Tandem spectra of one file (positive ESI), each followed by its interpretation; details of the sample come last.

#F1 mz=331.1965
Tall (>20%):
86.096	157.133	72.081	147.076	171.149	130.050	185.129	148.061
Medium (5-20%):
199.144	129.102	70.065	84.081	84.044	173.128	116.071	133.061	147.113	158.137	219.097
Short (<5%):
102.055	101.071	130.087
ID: Ion C14H27N4O5+, likely [M+H]+ of C14H26N4O5; structure open. This scan alone may not settle the call. It comes off at 0.5 min.
Possible structures for C14H26N4O5 [M+H]+ (probability): Ala-Gln-Ile, CCC(C)C(NC(=O)C(CCC(N)=O)NC(=O)C(C)N)C(=O)O: 6%; Ala-Gln-Leu, CC(C)CC(NC(=O)C(CCC(N)=O)NC(=O)C(C)N)C(=O)O: 4%; not listed: 90%
Peak formulas, by exact mass: m/z 70.065 C4H8N+; m/z 72.081 C4H10N+; m/z 84.044 C4H6NO+; m/z 84.081 C5H10N+; m/z 86.096 C5H12N+; m/z 101.071 C4H9N2O+; m/z 102.055 C4H8NO2+; m/z 116.071 C5H10NO2+; m/z 129.102 C6H13N2O+; m/z 130.050 C5H8NO3+; m/z 130.087 C6H12NO2+; m/z 133.061 C4H9N2O3+; m/z 147.076 C5H11N2O3+; m/z 147.113 C6H15N2O2+; m/z 148.061 C5H10NO4+; m/z 157.133 C8H17N2O+; m/z 171.149 C9H19N2O+; m/z 173.128 C8H17N2O2+; m/z 185.129 C9H17N2O2+; m/z 199.144 C10H19N2O2+; m/z 219.097 C8H15N2O5+

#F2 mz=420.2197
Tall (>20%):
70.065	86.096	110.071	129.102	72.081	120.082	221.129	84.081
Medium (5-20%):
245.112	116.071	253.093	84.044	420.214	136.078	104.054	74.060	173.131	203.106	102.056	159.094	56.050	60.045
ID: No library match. No formula scored well. Small ions: 116.071 C5H10NO2+, 102.056 C4H8NO2+, 86.096 C5H12N+, 84.081 C5H10N+, 84.044 C4H6NO+, 74.060 C3H8NO+, 72.081 C4H10N+, 70.065 C4H8N+, 60.045 C2H6NO+, 56.050 C3H6N+. It comes off at 1.7 min.

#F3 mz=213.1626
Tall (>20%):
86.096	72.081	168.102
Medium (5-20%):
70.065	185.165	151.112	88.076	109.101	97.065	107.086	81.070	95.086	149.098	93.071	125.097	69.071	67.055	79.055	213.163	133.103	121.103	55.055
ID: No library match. No formula scored well. Small ions: 125.097 C8H13O+, 121.103 C9H13+, 109.101 C8H13+, 107.086 C8H11+, 95.086 C7H11+, 93.071 C7H9+, 81.070 C6H9+, 79.055 C6H7+, 69.071 C5H9+, 67.055 C5H7+, 55.055 C4H7+. It comes off at 2.4 min.

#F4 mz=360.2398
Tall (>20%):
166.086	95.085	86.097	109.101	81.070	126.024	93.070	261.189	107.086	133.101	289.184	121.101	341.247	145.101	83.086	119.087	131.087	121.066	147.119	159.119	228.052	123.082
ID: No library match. No formula scored well. Small ions: 145.101 C11H13+, 133.101 C10H13+, 121.101 C9H13+, 109.101 C8H13+, 107.086 C8H11+, 95.085 C7H11+, 93.070 C7H9+, 86.097 C5H12N+, 83.086 C6H11+, 81.070 C6H9+. It comes off at 3.6 min.

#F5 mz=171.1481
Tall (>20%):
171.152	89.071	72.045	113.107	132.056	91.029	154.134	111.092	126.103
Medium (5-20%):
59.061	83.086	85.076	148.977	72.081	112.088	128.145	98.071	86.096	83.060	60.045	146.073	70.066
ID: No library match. Formula candidates: C9H19N2O+ (77% of fragment height). Small ions: 113.107 C6H13N2+, 111.092 C6H11N2+, 89.071 C3H9N2O+, 86.096 C5H12N+, 85.076 C4H9N2+, 83.086 C6H11+, 83.060 C4H7N2+, 72.081 C4H10N+, 72.045 C3H6NO+, 60.045 C2H6NO+, 59.061 C2H7N2+. It comes off at 7.7 min.

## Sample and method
Organism or sample type: Mus musculus
MS platform: Q-Exactive
Preparation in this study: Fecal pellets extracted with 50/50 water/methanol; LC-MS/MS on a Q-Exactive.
Latitude and longitude as deposited: 32.84 N, 117.26 W
Material: feces
Dose: 4 weeks
Medium: high-fat diet
Treatment: intermittent hypoxia (IHH)
Setting: In chamber
Genotype: LDLR knockout
Time: collection 7
Extract: 50/50 water/methanol
Cage: 10
Project: Mouse Fecal Metabolites
Keywords: Mouse, Fecal, Feces
Accession: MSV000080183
